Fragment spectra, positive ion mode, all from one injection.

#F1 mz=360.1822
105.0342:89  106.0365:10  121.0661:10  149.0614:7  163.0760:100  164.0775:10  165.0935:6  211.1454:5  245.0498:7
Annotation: Fragment formulas: 163.0760 C10H11O2+, 149.0614 C9H9O2+, 121.0661 C8H9O+, 105.0342 C7H5O+. Tentatively Di(propylene glycol) dibenzoate, CC(COCC(C)OC(=O)c1ccccc1)OC(=O)c1ccccc1 (C20H22O5, [M+NH4]+). Class: Benzene and substituted derivatives. RT 4.0 min.
Possible structures for C20H22O5 [M+NH4]+ (probability): Di(propylene glycol) dibenzoate, CC(COCC(C)OC(=O)c1ccccc1)OC(=O)c1ccccc1: 0.62; 2-(2-benzoyloxypropoxy)propyl benzoate, CC(COC(=O)c1ccccc1)OCC(C)OC(=O)c1ccccc1: 0.14; 2-(1-benzoyloxypropan-2-yloxy)propyl benzoate, CC(COC(=O)c1ccccc1)OC(C)COC(=O)c1ccccc1: 0.06; 3-(3-benzoyloxypropoxy)propyl benzoate, O=C(OCCCOCCCOC(=O)c1ccccc1)c1ccccc1: 0.04; other: 0.14

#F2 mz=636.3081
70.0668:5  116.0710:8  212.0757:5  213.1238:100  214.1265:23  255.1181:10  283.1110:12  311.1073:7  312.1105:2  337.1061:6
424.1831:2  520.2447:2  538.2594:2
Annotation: Small ions: 116.0710 C5H10NO2+, 70.0668 C4H8N+. RT 4.3 min.

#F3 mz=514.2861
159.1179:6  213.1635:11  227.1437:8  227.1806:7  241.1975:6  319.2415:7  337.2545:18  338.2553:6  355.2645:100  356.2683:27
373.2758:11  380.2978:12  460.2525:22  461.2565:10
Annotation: Losses from the precursor: 3 H2O to 460.2525. The ion is C26H44NO7S+. Class: Steroids and steroid derivatives. This scan alone may not settle the call. RT 4.4 min.
Possible structures for C26H43NO7S [M+H]+ (probability): 7-oxo-taurodeoxycholate, CC(CCC(=O)NCCS(=O)(=O)O)C1CCC2C3C(=O)CC4CC(O)CCC4(C)C3CC(O)C12C: 0.08; CC(CCC(=O)NCCS(=O)(=O)O)C1CCC23C4C(CC(O)C12C)C1(C)CCC(O)CC1CC43O: 0.03; other: 0.89

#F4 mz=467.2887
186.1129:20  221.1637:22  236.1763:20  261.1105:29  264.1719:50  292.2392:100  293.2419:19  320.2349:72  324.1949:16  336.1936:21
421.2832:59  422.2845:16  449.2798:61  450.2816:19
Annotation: Losses from the precursor: H2O to 449.2798, CH2O2 to 421.2832. Fragments: 320.2349 C18H30N3O2+, 292.2392 C17H30N3O+. Tentative composition C23H39N4O6+. RT 4.5 min.

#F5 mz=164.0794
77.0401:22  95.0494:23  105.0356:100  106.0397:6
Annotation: The ion is C10H11O2+. The selected precursor is its M+1 isotope peak. RT 4.5 min.

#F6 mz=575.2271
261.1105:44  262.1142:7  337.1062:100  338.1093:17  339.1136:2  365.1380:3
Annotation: Tentative composition C31H36NaO9+. RT 4.6 min.

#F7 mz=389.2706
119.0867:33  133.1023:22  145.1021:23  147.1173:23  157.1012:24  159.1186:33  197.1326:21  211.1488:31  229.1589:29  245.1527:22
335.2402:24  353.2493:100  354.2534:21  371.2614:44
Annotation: Losses from the precursor: H2O to 371.2614, 2 H2O to 353.2493, 3 H2O to 335.2402. Likely CC(CCC(=O)O)C1CCC2C3C(O)C(O)C4CC(O)CCC4(C)C3CC(O)C12C or a close isomer (C24H40O6, [M+H-2H2O]+). Class: Steroids and steroid derivatives. RT 4.7 min.
Possible structures (probability): 3beta,7alpha,12alpha-Trihydroxychol-5-en-24-oic Acid, CC(CCC(=O)O)C1CCC2C3C(O)C=C4CC(O)CCC4(C)C3CC(O)C12C as [M+H-H2O]+: 0.11; CC(CCC(=O)O)C1CCC2C3C(O)C(O)C4CC(O)CCC4(C)C3CC(O)C12C as [M+H-2H2O]+: 0.05; CC(CCC(=O)O)C1CCC2C3C(=O)C(O)C4CC(O)CCC4(C)C3CCC12C as [M+H-H2O]+: 0.04; other: 0.80

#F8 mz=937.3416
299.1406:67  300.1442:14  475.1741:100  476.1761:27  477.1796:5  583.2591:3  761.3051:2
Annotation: Tentatively Bilirubin diglucuronide, C=CC1=C(C)C(=Cc2[nH]c(Cc3[nH]c(C=C4NC(=O)C(C)=C4C=C)c(C)c3CCC(=O)OC3OC(C(=O)O)C(O)C(O)C3O)c(CCC(=O)OC3OC(C(=O)O)C(O)C(O)C3O)c2C)NC1=O or a related isomer (C45H52N4O18, [M+H]+). Class: Tetrapyrroles and derivatives. RT 4.7 min.
Possible structures for C45H52N4O18 [M+H]+ (probability): Bilirubin diglucuronide, C=CC1=C(C)C(=Cc2[nH]c(Cc3[nH]c(C=C4NC(=O)C(C)=C4C=C)c(C)c3CCC(=O)OC3OC(C(=O)O)C(O)C(O)C3O)c(CCC(=O)OC3OC(C(=O)O)C(O)C(O)C3O)c2C)NC1=O: 0.30; C=CC1=C(C)C(OC(=O)C2OC(O)C(O)C(O)C2O)=NC1=Cc1[nH]c(Cc2[nH]c(C=C3N=C(OC(=O)C4OC(O)C(O)C(O)C4O)C(C=C)=C3C)c(C)c2CCC(=O)O)c(CCC(=O)O)c1C: 0.04; other: 0.66

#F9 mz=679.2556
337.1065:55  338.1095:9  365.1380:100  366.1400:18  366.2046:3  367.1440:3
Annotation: Formula candidates: C40H39O10+, score 0.16. RT 4.7 min.

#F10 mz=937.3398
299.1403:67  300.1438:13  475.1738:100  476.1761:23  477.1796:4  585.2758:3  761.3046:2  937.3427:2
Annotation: Tentatively Bilirubin diglucuronide, C=CC1=C(C)C(=Cc2[nH]c(Cc3[nH]c(C=C4NC(=O)C(C)=C4C=C)c(C)c3CCC(=O)OC3OC(C(=O)O)C(O)C(O)C3O)c(CCC(=O)OC3OC(C(=O)O)C(O)C(O)C3O)c2C)NC1=O or a related isomer (C45H52N4O18, [M+H]+). Class: Tetrapyrroles and derivatives. RT 4.8 min.
Possible structures for C45H52N4O18 [M+H]+ (probability): Bilirubin diglucuronide, C=CC1=C(C)C(=Cc2[nH]c(Cc3[nH]c(C=C4NC(=O)C(C)=C4C=C)c(C)c3CCC(=O)OC3OC(C(=O)O)C(O)C(O)C3O)c(CCC(=O)OC3OC(C(=O)O)C(O)C(O)C3O)c2C)NC1=O: 0.30; C=CC1=C(C)C(OC(=O)C2OC(O)C(O)C(O)C2O)=NC1=Cc1[nH]c(Cc2[nH]c(C=C3N=C(OC(=O)C4OC(O)C(O)C(O)C4O)C(C=C)=C3C)c(C)c2CCC(=O)O)c(CCC(=O)O)c1C: 0.04; other: 0.66

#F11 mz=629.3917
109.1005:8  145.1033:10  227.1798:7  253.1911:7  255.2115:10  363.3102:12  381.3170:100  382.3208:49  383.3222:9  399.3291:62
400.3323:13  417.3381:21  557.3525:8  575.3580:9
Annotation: Fragment formulas: 417.3381 C27H45O3+, 399.3291 C27H43O2+, 363.3102 C20H43O5+. Ion C33H57O11+, likely [M+H]+ of C33H56O11; structure open. Class: Steroids and steroid derivatives. RT 5.0 min.

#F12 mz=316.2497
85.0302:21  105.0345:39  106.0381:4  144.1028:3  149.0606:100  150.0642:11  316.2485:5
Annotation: Tentative composition C17H34NO4+. RT 5.0 min.

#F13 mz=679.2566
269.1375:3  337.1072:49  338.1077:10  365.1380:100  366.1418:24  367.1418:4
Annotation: Formula candidates: C33H43O15+, score 0.17; C40H39O10+, score 0.11; C28H43N2O17+, score 0.10. RT 5.4 min.

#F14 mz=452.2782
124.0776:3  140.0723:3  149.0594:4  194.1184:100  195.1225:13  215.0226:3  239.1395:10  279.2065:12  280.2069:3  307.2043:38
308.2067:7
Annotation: Formula candidates: C21H43NO7P+, score 0.43; C23H38N3O6+, score 0.14. RT 5.4 min.

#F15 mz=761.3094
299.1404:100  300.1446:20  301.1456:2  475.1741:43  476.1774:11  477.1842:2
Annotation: Tentatively Bilirubin glucuronide, C=CC1=C(C)C(=Cc2[nH]c(Cc3[nH]c(C=C4NC(=O)C(C)=C4C=C)c(C)c3CCC(=O)O)c(CCC(=O)OC3OC(C(=O)O)C(O)C(O)C3O)c2C)NC1=O or a related isomer (C39H44N4O12, [M+H]+). Class: Tetrapyrroles and derivatives. RT 5.4 min.
Possible structures for C39H44N4O12 [M+H]+ (probability): Bilirubin glucuronide, C=CC1=C(C)C(=Cc2[nH]c(Cc3[nH]c(C=C4NC(=O)C(C)=C4C=C)c(C)c3CCC(=O)O)c(CCC(=O)OC3OC(C(=O)O)C(O)C(O)C3O)c2C)NC1=O: 0.23; mono(glucosyluronic acid)bilirubin, C=CC1=C(C)C(=Cc2[nH]c(Cc3[nH]c(C=C4NC(=O)C(C)=C4C=C)c(C)c3CCC(=O)OC3OC(C(=O)O)C(O)C(O)C3O)c(CCC(=O)O)c2C)NC1=O: 0.21; C=CC1=C(C)C(=Cc2[nH]c(Cc3[nH]c(C=C4NC(=O)C(C)=C4C=C)c(C)c3CCC(=O)O)c(CCC(=O)OC3C(O)C(O)OC(C(=O)O)C3O)c2C)NC1=O: 0.03; C=CC1=C(C)C(=Cc2[nH]c(Cc3[nH]c(C=C4NC(=O)C(C)=C4C=C)c(C)c3CCC(=O)O)c(CCC(=O)OC3C(O)OC(C(=O)O)C(O)C3O)c2C)NC1=O: 0.03; other: 0.50

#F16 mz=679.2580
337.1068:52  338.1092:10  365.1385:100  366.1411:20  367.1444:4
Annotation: Formula candidates: C31H44NaO15+, score 0.11; C28H43N2O17+, score 0.08. RT 5.4 min.

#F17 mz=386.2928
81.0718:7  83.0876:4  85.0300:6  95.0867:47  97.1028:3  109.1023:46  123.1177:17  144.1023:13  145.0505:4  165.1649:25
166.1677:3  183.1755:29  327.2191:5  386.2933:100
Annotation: Ion C21H40NO5+, likely [M+H]+ of C21H39NO5; structure open. RT 5.4 min.

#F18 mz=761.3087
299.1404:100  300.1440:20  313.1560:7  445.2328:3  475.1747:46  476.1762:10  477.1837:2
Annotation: Tentatively Bilirubin glucuronide, C=CC1=C(C)C(=Cc2[nH]c(Cc3[nH]c(C=C4NC(=O)C(C)=C4C=C)c(C)c3CCC(=O)O)c(CCC(=O)OC3OC(C(=O)O)C(O)C(O)C3O)c2C)NC1=O or a related isomer (C39H44N4O12, [M+H]+). Class: Tetrapyrroles and derivatives. RT 5.5 min.
Possible structures for C39H44N4O12 [M+H]+ (probability): Bilirubin glucuronide, C=CC1=C(C)C(=Cc2[nH]c(Cc3[nH]c(C=C4NC(=O)C(C)=C4C=C)c(C)c3CCC(=O)O)c(CCC(=O)OC3OC(C(=O)O)C(O)C(O)C3O)c2C)NC1=O: 0.23; mono(glucosyluronic acid)bilirubin, C=CC1=C(C)C(=Cc2[nH]c(Cc3[nH]c(C=C4NC(=O)C(C)=C4C=C)c(C)c3CCC(=O)OC3OC(C(=O)O)C(O)C(O)C3O)c(CCC(=O)O)c2C)NC1=O: 0.21; C=CC1=C(C)C(=Cc2[nH]c(Cc3[nH]c(C=C4NC(=O)C(C)=C4C=C)c(C)c3CCC(=O)O)c(CCC(=O)OC3C(O)C(O)OC(C(=O)O)C3O)c2C)NC1=O: 0.03; C=CC1=C(C)C(=Cc2[nH]c(Cc3[nH]c(C=C4NC(=O)C(C)=C4C=C)c(C)c3CCC(=O)O)c(CCC(=O)OC3C(O)OC(C(=O)O)C(O)C3O)c2C)NC1=O: 0.03; other: 0.50

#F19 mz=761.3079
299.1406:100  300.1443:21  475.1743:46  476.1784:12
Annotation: Tentatively Bilirubin glucuronide, C=CC1=C(C)C(=Cc2[nH]c(Cc3[nH]c(C=C4NC(=O)C(C)=C4C=C)c(C)c3CCC(=O)O)c(CCC(=O)OC3OC(C(=O)O)C(O)C(O)C3O)c2C)NC1=O or a related isomer (C39H44N4O12, [M+H]+). Class: Tetrapyrroles and derivatives. RT 5.5 min.
Possible structures for C39H44N4O12 [M+H]+ (probability): Bilirubin glucuronide, C=CC1=C(C)C(=Cc2[nH]c(Cc3[nH]c(C=C4NC(=O)C(C)=C4C=C)c(C)c3CCC(=O)O)c(CCC(=O)OC3OC(C(=O)O)C(O)C(O)C3O)c2C)NC1=O: 0.23; mono(glucosyluronic acid)bilirubin, C=CC1=C(C)C(=Cc2[nH]c(Cc3[nH]c(C=C4NC(=O)C(C)=C4C=C)c(C)c3CCC(=O)OC3OC(C(=O)O)C(O)C(O)C3O)c(CCC(=O)O)c2C)NC1=O: 0.21; C=CC1=C(C)C(=Cc2[nH]c(Cc3[nH]c(C=C4NC(=O)C(C)=C4C=C)c(C)c3CCC(=O)O)c(CCC(=O)OC3C(O)C(O)OC(C(=O)O)C3O)c2C)NC1=O: 0.03; C=CC1=C(C)C(=Cc2[nH]c(Cc3[nH]c(C=C4NC(=O)C(C)=C4C=C)c(C)c3CCC(=O)O)c(CCC(=O)OC3C(O)OC(C(=O)O)C(O)C3O)c2C)NC1=O: 0.03; other: 0.50

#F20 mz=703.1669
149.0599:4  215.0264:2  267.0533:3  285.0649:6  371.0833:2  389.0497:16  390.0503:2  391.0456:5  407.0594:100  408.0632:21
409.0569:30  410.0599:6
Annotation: Formula candidates: C29H36O18P+, score 0.21. RT 6.1 min.

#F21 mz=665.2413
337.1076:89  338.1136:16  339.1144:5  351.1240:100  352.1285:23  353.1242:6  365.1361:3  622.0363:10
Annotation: Formula candidates: C32H41O15+, score 0.16; C39H37O10+, score 0.09. RT 6.4 min.

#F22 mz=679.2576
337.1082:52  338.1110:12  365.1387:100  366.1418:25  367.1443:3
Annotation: Tentative composition C38H40NaO10+. This ion alone may not settle the call. RT 6.4 min.

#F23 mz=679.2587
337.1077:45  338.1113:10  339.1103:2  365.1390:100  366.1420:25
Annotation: Tentative composition C38H40NaO10+. This ion alone may not settle the call. RT 6.5 min.

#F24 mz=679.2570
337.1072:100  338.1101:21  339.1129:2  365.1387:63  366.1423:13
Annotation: Tentative composition C38H40NaO10+. This ion alone may not settle the call. RT 6.6 min.

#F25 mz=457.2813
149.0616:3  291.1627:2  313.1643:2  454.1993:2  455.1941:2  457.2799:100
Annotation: Tentative composition C22H42NaO8+. This scan alone may not settle the call. RT 6.7 min.

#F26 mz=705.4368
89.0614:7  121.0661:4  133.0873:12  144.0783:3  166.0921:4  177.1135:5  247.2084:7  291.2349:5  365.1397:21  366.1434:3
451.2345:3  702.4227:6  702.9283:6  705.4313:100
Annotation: Small ions: 89.0614 C4H9O2+. Often a marker: 89.0614 (polyethylene glycol unit); isomers are possible. RT 7.0 min.

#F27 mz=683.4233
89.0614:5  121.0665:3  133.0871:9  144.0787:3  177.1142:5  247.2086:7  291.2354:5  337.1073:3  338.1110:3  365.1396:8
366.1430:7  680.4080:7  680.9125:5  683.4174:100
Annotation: Small ions: 89.0614 C4H9O2+. Often a marker: 89.0614 (polyethylene glycol unit); isomers are possible. RT 7.0 min.

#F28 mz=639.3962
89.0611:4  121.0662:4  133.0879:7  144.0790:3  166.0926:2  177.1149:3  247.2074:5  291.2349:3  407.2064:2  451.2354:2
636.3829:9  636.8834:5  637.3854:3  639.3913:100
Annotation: Small ions: 89.0611 C4H9O2+. Often a marker: 89.0611 (polyethylene glycol unit); isomers are possible. RT 7.0 min.

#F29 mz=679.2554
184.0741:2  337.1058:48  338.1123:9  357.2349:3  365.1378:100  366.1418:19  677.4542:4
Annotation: Formula candidates: C40H39O10+, score 0.18. RT 7.2 min.

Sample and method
Organism or sample type: Homo sapiens
Mass spectrometer: maXis
Study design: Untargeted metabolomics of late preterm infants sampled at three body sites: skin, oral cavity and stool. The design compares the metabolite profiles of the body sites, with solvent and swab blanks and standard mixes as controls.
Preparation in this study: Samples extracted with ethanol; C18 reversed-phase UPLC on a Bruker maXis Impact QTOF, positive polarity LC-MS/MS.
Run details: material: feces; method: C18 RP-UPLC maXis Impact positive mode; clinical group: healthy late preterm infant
